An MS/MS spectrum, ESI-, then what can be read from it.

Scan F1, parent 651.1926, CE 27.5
403.139 182 C21H23O8-
373.129 217
241.071 214 C11H13O6-
223.061 256 C11H11O5-
211.061 999 C10H11O5-
196.037 205 C9H8O5-•
193.051 327 C10H9O4-
181.050 219 C9H9O4-
179.071 182 C10H11O3-
139.040 344 C7H7O3-
Annotation: C30H35O16-; most likely C30H36O16 as [M-H]-. No structure assigned. (p = 0.72).

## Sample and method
Source given for the study: Rosa multiflora
Instrument: Q Exactive
Study: Reference metabolome of Rosa multiflora, several tissues, redundant spectra removed
